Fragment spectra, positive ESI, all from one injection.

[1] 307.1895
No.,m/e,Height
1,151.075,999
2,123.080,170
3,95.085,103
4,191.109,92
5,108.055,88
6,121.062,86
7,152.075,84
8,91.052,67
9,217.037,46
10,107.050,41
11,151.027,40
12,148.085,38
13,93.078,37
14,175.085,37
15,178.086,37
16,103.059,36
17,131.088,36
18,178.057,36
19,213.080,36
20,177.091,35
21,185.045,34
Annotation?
By mass alone: 108.055 C5H6N3+, 95.085 C7H11+. No confident formula. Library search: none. Eluted at 286 s.

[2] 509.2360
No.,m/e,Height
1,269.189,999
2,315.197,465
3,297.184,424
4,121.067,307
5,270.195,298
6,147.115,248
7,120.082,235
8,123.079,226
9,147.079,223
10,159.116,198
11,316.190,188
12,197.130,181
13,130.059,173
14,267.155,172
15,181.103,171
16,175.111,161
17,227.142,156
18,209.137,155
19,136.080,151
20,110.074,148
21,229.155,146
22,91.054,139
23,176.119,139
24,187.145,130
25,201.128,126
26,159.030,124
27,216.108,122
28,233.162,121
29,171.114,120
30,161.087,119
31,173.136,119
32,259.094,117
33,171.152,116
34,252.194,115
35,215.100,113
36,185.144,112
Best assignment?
By mass alone: 159.116 C12H15+, 91.054 C7H7+. No confident formula. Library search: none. Eluted at 270 s.

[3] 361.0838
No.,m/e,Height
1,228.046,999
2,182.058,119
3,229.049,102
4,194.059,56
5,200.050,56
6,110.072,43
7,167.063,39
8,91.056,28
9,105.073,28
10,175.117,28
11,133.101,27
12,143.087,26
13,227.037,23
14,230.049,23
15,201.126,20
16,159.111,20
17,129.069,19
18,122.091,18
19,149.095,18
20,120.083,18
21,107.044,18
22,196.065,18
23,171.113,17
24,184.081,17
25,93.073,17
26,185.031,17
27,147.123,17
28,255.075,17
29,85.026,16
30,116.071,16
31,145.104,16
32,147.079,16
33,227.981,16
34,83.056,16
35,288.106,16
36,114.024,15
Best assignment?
C17H17N2O5S+; most likely C17H16N2O5S as [M+H]+. No structure assigned. Confidence 0.76. Eluted at 278 s.
Peak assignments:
- 228.046 C13H10NOS+
- 194.059 C13H8NO+

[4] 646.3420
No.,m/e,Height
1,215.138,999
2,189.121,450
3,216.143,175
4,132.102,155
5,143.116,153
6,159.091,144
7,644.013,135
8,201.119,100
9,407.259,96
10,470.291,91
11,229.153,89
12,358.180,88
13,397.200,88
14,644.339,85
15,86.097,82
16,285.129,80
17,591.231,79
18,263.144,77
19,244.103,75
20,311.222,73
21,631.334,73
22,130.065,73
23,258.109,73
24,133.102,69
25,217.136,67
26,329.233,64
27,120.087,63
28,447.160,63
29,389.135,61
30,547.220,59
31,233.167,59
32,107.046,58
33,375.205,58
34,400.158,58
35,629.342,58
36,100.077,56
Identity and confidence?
By mass alone: 159.091 C10H11N2+, 130.065 C9H8N+. No confident formula. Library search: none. Eluted at 302 s.

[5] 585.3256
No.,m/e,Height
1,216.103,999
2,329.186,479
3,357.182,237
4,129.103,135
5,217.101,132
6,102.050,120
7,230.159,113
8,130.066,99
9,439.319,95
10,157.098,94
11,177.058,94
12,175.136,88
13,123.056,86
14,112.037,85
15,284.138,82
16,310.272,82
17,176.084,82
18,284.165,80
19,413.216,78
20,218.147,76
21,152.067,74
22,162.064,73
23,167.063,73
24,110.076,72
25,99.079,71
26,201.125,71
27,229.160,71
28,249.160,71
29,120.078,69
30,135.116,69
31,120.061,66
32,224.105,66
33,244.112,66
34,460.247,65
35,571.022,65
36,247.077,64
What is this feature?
By mass alone: 135.116 C10H15+, 129.103 C6H13N2O+. No confident formula. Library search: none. Eluted at 315 s.

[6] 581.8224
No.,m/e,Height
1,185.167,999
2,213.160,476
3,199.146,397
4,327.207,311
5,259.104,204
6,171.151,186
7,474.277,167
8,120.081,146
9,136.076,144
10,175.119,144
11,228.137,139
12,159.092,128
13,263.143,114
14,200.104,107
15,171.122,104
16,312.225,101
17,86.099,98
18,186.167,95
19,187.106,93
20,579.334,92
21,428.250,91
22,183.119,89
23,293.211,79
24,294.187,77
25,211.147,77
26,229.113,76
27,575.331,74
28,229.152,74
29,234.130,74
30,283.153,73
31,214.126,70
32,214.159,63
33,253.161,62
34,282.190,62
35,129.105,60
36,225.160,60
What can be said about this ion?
By mass alone: 136.076 C8H10NO+. No confident formula. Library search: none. Eluted at 270 s.

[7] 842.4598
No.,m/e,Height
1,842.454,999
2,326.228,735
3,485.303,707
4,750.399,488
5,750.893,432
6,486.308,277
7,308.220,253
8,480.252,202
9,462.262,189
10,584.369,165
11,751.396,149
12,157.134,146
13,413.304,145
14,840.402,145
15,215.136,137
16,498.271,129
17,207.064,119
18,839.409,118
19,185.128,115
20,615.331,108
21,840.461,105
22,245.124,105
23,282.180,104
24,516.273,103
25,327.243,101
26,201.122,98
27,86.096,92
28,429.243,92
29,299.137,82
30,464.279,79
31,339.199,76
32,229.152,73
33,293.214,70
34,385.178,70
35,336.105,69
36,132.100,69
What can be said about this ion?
Precursor loses C3H9NO2 to 751.396. By mass alone: 86.096 C5H12N+. No confident formula. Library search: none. Eluted at 279 s.

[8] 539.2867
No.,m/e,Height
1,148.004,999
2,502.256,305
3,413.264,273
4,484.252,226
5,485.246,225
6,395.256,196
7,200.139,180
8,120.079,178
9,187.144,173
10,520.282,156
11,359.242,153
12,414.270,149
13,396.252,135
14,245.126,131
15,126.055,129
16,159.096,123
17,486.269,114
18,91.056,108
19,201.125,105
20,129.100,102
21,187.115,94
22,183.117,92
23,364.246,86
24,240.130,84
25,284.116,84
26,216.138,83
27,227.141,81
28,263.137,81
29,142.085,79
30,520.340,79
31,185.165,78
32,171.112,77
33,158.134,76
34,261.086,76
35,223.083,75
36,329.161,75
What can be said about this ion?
By mass alone: 126.055 C6H8NO2+. No confident formula. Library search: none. Eluted at 276 s.

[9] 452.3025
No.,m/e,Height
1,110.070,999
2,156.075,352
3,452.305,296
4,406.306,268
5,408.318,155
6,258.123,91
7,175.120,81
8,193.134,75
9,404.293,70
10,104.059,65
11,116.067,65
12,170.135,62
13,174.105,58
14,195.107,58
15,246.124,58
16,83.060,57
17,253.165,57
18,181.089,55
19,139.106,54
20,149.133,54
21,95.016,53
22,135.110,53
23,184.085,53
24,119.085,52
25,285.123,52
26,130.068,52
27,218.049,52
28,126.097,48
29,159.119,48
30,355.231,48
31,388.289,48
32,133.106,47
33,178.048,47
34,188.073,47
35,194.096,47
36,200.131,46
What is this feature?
By mass alone: 149.133 C11H17+, 119.085 C9H11+, 110.070 C5H8N3+, 83.060 C4H7N2+. Possible markers: 110.070 (histidine immonium). No confident formula. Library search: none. Eluted at 292 s.

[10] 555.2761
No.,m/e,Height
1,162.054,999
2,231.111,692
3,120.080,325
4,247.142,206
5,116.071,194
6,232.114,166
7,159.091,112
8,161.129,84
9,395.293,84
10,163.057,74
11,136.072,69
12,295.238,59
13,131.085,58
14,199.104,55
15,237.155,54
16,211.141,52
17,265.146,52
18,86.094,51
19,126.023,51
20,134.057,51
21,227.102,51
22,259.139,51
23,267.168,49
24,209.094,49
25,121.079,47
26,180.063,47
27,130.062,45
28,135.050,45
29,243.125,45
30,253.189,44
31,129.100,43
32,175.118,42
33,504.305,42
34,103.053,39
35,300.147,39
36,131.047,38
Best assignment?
C29H39N4O7+; most likely C29H38N4O7 as [M+H]+. No structure assigned. Confidence 0.82. Eluted at 290 s.
Ranked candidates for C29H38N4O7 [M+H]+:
- CC(C)CC(N)C(=O)NC(C(=O)NC(Cc1ccccc1)C(=O)N1CCCC1C(=O)O)C(O)c1ccc(O)cc1 (in silico) 0.14
- CC(C)CC(NC(=O)C(N)C(O)c1ccc(O)cc1)C(=O)NC(Cc1ccccc1)C(=O)N1CCCC1C(=O)O (in silico) 0.03
- something else 0.83
Peak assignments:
- 395.293 C27H39O2+
- 295.238 C17H31N2O2+
- 267.168 C14H23N2O3+
- 259.139 C10H19N4O4+
- 253.189 C14H25N2O2+
- 237.155 C8H21N4O4+
- 227.102 C10H15N2O4+
- 211.141 C6H19N4O4+
- 175.118 C6H15N4O2+
- 162.054 C9H8NO2+
- 159.091 C10H11N2+
- 136.072 C3H10N3O3+
- 131.085 C10H11+
- 116.071 C5H10NO2+

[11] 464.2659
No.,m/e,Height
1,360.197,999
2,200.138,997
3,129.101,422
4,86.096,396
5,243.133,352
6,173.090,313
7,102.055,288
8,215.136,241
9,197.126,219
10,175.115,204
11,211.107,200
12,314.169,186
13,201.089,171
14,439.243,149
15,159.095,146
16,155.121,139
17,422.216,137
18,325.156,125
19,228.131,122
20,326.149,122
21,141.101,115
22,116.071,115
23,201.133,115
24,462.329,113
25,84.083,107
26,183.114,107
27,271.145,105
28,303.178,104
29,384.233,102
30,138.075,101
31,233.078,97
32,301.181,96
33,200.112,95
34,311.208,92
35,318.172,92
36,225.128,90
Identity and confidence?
By mass alone: 116.071 C5H10NO2+, 102.055 C4H8NO2+, 86.096 C5H12N+. Possible markers: 86.096 (leucine or isoleucine immonium). No confident formula. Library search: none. Eluted at 304 s.

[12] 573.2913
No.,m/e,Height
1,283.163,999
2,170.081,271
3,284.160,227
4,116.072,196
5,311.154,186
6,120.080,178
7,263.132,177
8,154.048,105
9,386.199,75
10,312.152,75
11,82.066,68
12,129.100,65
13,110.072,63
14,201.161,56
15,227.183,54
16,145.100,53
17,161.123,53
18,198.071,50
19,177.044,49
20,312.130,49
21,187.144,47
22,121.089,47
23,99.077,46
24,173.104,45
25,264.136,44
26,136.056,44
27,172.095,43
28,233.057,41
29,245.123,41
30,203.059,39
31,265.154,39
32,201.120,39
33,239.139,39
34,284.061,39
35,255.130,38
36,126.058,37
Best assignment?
By mass alone: 170.081 C8H12NO3+, 82.066 C5H8N+. No confident formula. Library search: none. Eluted at 306 s.

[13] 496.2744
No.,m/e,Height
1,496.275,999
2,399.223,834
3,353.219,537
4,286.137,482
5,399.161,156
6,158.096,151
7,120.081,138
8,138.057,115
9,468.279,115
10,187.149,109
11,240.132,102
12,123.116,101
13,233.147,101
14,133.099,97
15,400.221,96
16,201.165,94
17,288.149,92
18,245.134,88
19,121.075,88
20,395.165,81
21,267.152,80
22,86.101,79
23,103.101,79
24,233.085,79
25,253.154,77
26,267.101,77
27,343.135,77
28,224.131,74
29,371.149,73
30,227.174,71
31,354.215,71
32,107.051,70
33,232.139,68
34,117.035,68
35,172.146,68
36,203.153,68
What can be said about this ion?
Precursor loses CO to 468.279. By mass alone: 158.096 C11H12N+, 123.116 C9H15+, 121.075 C7H9N2+. No confident formula. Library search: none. Eluted at 320 s.

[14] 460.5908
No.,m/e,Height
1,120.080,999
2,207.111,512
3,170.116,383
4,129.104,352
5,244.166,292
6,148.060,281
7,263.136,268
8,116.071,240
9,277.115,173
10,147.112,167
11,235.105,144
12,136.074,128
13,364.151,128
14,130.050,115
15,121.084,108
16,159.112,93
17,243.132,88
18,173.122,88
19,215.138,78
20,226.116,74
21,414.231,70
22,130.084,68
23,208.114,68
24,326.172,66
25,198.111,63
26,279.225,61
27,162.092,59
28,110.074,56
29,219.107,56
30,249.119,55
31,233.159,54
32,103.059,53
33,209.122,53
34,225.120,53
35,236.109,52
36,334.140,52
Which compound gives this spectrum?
By mass alone: 147.112 C6H15N2O2+, 130.050 C5H8NO3+, 116.071 C5H10NO2+. No confident formula. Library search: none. Eluted at 269 s.

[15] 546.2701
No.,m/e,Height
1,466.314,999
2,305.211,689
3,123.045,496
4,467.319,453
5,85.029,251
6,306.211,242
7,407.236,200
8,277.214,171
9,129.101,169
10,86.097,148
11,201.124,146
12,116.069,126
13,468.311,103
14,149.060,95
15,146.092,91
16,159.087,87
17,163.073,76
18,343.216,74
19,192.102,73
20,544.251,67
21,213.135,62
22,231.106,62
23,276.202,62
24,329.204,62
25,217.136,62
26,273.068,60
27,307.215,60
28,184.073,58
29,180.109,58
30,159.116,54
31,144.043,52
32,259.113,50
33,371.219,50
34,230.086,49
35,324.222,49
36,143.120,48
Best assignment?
C26H44NO9S+; most likely C26H43NO9S as [M+H]+. No structure assigned. Confidence 0.89. Eluted at 315 s.
Ranked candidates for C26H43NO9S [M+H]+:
- C[N+](C)(C)CC(CC(=O)[O-])OC(=O)CCCCCCCCCCCCc1cc(O)cc(OS(=O)(=O)O)c1 (in silico) 0.22
- something else 0.78
Peak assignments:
- 466.314 C26H44NO6+ (loss of SO3)
- 371.219 C23H31O4+
- 306.211 C15H32NO3S+
- 305.211 C19H29O3+
- 277.214 C18H29O2+
- 230.086 C6H16NO8+
- 192.102 C11H14NO2+
- 159.116 C12H15+
- 149.060 C9H9O2+
- 144.043 C9H6NO+
- 116.069 C5H10NO2+
- 85.029 C4H5O2+

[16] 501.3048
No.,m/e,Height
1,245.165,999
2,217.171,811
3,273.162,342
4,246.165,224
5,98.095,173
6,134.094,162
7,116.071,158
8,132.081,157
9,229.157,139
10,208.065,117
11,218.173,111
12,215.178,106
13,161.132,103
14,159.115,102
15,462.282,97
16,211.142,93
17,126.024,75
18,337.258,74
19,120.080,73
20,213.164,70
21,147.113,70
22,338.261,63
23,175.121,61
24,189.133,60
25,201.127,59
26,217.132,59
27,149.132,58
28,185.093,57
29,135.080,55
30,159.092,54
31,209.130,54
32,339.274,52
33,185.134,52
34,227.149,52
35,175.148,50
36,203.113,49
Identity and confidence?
By mass alone: 161.132 C12H17+, 159.092 C10H11N2+, 149.132 C11H17+, 132.081 C9H10N+, 116.071 C5H10NO2+. No confident formula. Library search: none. Eluted at 271 s.

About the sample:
Sample origin: Mus musculus
Acquired on: maXis
Material: caecum
Method: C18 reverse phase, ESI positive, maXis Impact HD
Treatment: gavage of Tyrosocholic acid
Extract: methanol-water (7:3)
Health: healthy
Background: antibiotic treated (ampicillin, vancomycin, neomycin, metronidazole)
Study: Antibiotic Mice All Tissue
MassIVE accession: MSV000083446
